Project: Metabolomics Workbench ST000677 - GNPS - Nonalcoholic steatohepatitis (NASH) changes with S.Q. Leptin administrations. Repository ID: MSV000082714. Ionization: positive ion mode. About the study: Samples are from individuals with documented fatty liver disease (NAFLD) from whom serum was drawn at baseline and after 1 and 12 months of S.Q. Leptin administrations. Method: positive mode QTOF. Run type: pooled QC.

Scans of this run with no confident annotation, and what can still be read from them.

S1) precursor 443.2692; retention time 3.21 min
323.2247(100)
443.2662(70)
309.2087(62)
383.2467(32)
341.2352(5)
Candidate ion formulas, none certain: C29H35N2O2+ (92% of fragment height). Precursor loses C2H4O2 to 383.2467.

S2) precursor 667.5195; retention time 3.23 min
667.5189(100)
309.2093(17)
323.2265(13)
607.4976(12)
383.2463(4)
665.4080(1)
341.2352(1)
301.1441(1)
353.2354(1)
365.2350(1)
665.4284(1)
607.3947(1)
Candidate ion formulas, none certain: C36H77O6P2+ (87% of fragment height). Precursor loses C2H4O2 to 607.4976.

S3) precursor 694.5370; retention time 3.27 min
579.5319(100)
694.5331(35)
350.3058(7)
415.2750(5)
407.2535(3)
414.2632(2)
Composition C37H77NO8P+; not identified further.

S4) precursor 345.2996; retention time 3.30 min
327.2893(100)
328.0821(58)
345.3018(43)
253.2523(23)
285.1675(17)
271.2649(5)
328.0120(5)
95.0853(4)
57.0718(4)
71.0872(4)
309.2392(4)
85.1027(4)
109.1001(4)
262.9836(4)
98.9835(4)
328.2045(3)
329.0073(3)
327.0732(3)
Tentatively the lipid MG 17:0 (C20H40O4, [M+H]+). Estimated probability 0.53.
Peaks: 345.3018: precursor; 327.2893: C20H39O3+ (loss of H2O); 271.2649: C17H35O2+ (loss of C3H6O2); 253.2523: C17H33O+ (loss of C3H8O3); 95.0853: C7H11+

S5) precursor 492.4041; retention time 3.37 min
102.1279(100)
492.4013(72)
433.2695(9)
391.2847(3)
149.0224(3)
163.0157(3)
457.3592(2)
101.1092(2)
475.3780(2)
Tentative composition C30H54NO4+. Estimated probability 0.81.

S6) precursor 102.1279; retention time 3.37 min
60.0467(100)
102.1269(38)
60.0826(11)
Tentative composition C6H16N+.

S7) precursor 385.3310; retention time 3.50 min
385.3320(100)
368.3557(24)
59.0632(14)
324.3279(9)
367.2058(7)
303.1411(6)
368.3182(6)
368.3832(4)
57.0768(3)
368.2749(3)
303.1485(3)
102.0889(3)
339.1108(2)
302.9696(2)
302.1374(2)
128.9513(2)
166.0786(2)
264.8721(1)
Tentative composition C23H45O4+. This ion alone may not settle the call.

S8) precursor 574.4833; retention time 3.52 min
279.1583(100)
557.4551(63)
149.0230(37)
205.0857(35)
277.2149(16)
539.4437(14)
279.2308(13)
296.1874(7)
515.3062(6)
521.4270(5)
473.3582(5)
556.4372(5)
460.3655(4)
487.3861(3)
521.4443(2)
Tentative composition C36H64NO4+. Estimated probability 0.65.
Peaks: 557.4551: C36H61O4+ (loss of NH3); 539.4437: C36H59O3+ (loss of H2O + NH3); 296.1874: C16H26NO4+; 279.2308: C18H31O2+; 279.1583: C16H23O4+; 277.2149: C18H29O2+; 205.0857: C12H13O3+; 149.0230: C8H5O3+
